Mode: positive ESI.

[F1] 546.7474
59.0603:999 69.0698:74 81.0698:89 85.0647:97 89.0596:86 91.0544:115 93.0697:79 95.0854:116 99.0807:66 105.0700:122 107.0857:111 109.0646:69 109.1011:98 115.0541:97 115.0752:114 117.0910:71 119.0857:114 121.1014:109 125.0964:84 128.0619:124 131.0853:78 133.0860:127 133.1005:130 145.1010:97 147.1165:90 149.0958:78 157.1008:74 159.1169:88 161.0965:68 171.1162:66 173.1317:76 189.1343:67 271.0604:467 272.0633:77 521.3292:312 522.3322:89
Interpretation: Small ions: 159.1169 C12H15+, 149.0958 C10H13O+, 147.1165 C11H15+, 145.1010 C11H13+, 131.0853 C10H11+, 125.0964 C8H13O+, 121.1014 C9H13+, 119.0857 C9H11+, 117.0910 C6H13O2+, 115.0752 C6H11O2+, 115.0541 C9H7+, 109.1011 C8H13+, 109.0646 C7H9O+, 107.0857 C8H11+, 105.0700 C8H9+, 99.0807 C6H11O+, 95.0854 C7H11+, 93.0697 C7H9+, 91.0544 C7H7+, 89.0596 C4H9O2+, 85.0647 C5H9O+, 81.0698 C6H9+, 69.0698 C5H9+, 59.0603 C2H7N2+. No confident formula. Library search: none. It comes off at 11.7 min.

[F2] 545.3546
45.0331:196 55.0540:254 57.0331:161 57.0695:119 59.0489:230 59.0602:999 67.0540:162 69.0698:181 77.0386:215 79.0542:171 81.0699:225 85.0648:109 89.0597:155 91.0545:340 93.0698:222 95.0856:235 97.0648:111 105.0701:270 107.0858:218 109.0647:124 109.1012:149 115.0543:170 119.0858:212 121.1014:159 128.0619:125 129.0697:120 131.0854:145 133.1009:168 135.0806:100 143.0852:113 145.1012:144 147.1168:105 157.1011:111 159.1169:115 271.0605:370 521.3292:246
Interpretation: Small ions: 159.1169 C12H15+, 157.1011 C12H13+, 147.1168 C11H15+, 145.1012 C11H13+, 143.0852 C11H11+, 135.0806 C9H11O+, 131.0854 C10H11+, 129.0697 C10H9+, 121.1014 C9H13+, 119.0858 C9H11+, 115.0543 C9H7+, 109.1012 C8H13+, 109.0647 C7H9O+, 107.0858 C8H11+, 105.0701 C8H9+, 97.0648 C6H9O+, 95.0856 C7H11+, 93.0698 C7H9+, 91.0545 C7H7+, 89.0597 C4H9O2+, 85.0648 C5H9O+, 81.0699 C6H9+, 79.0542 C6H7+, 77.0386 C6H5+, 69.0698 C5H9+, 67.0540 C5H7+, 59.0602 C2H7N2+, 59.0489 C3H7O+, 57.0695 C4H9+, 57.0331 C3H5O+, 55.0540 C4H7+, 45.0331 C2H5O+. Often a marker: 91.0545 (benzyl or tropylium), 89.0597 (polyethylene glycol unit); isomers are possible. No confident formula. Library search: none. It comes off at 11.7 min.

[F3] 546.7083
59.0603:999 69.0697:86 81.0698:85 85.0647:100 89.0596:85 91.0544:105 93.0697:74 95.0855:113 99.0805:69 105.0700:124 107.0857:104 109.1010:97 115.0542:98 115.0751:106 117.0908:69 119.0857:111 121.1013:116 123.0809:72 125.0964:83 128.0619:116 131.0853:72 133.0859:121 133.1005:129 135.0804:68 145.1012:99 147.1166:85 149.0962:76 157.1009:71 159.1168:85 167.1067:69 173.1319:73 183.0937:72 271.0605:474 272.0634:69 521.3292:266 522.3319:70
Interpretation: Small ions: 167.1067 C10H15O2+, 159.1168 C12H15+, 157.1009 C12H13+, 149.0962 C10H13O+, 147.1166 C11H15+, 145.1012 C11H13+, 135.0804 C9H11O+, 131.0853 C10H11+, 125.0964 C8H13O+, 123.0809 C8H11O+, 121.1013 C9H13+, 119.0857 C9H11+, 117.0908 C6H13O2+, 115.0751 C6H11O2+, 115.0542 C9H7+, 109.1010 C8H13+, 107.0857 C8H11+, 105.0700 C8H9+, 99.0805 C6H11O+, 95.0855 C7H11+, 93.0697 C7H9+, 91.0544 C7H7+, 89.0596 C4H9O2+, 85.0647 C5H9O+, 81.0698 C6H9+, 69.0697 C5H9+, 59.0603 C2H7N2+. No confident formula. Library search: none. It comes off at 11.7 min.

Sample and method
Source given for the study: Water
Preparation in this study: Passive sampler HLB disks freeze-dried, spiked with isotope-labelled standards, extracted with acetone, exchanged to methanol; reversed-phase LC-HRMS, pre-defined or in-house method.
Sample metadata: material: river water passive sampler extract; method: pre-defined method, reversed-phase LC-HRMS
